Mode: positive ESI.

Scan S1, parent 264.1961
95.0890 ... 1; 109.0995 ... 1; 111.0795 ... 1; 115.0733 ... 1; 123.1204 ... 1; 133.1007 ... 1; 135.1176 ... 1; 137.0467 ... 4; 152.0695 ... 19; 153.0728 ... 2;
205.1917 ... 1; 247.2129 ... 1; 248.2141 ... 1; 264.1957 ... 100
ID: Likely formula C16H25NO2 ([M+H]+, ion C16H26NO2+). A better scan would help confirm this. Confidence 0.79. Observed at 402 s.

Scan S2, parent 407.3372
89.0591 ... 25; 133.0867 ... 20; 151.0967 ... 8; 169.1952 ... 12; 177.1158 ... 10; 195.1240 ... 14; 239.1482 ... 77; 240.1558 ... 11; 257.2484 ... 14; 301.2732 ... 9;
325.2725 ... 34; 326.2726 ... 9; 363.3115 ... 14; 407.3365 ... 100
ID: [M+H]+ of C22H46O6; a weak lead is Laureth-5, CCCCCCCCCCCCOCCOCCOCCOCCOCCO or something close to it. Likely class: Organooxygen compounds. Confidence 0.58. Observed at 402 s.
Possible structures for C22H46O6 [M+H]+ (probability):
58% Laureth-5, CCCCCCCCCCCCOCCOCCOCCOCCOCCO
4% CCCCCCCCCC(C)COCCOCCOCCOCCOCCO
4% CCCCCCCCC(C)CCOCCOCCOCCOCCOCCO
34% none of these

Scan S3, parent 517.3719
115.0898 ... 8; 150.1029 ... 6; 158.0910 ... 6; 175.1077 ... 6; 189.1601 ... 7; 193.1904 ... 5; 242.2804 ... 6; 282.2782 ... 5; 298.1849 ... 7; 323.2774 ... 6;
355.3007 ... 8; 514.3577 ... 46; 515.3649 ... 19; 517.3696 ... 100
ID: Best ion formula, uncertain: C26H54NaO8+. Another ion of the same compound would help confirm this. Observed at 402 s.

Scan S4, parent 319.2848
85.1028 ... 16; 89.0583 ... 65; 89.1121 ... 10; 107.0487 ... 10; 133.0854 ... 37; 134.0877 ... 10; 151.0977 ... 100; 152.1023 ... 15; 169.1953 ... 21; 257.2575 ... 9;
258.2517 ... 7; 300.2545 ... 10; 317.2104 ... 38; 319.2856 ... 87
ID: The ion is C18H39O4+. A better scan would help confirm this. Observed at 403 s.

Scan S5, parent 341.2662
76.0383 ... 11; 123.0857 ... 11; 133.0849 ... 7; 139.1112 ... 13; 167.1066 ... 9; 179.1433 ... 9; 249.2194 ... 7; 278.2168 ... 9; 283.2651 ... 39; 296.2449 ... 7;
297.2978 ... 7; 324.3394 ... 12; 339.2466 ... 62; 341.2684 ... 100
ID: Mass differences fit CH3NO to 296.2449. Fragments with one fitting formula: 76.0383 C2H6NO2+. No formula scored well. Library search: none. Observed at 405 s.

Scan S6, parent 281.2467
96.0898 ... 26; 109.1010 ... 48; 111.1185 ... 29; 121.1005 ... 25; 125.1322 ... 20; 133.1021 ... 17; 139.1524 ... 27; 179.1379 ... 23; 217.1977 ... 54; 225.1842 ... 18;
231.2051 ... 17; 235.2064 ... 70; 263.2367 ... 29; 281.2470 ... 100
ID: Mass differences fit H2O to 263.2367, C2H6O to 235.2064, C4H8 to 225.1842. Tentatively the lipid FA 16:2 ethyl ester (C18H32O2, [M+H]+). Observed at 405 s.

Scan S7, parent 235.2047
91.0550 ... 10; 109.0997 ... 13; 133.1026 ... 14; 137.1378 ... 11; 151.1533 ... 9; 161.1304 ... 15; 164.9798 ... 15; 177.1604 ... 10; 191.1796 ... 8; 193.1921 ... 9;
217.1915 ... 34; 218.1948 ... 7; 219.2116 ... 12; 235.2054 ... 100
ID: Best ion formula, uncertain: C16H27O+. Observed at 405 s.

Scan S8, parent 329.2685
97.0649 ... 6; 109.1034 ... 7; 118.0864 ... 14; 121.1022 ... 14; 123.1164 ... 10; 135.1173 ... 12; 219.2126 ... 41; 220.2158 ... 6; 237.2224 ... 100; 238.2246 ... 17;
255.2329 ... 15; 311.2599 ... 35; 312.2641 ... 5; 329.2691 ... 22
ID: Mass differences fit H2O to 311.2599. Likely the lipid MG 16:1 (C19H36O4, [M+H]+). Confidence 0.76. Observed at 407 s.

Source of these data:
Organism or sample type: Homo sapiens
Acquired on: maXis
Preparation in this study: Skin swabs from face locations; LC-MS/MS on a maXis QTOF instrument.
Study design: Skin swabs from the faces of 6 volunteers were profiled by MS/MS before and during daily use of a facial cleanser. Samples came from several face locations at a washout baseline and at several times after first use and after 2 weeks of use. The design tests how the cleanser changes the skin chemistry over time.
Treatment: Colgate facial cleanser
Time: day 14, 0 hours after use
Material: facial skin swab
Study: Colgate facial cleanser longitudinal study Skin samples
Tags: Facial cleanser, skin, temporal
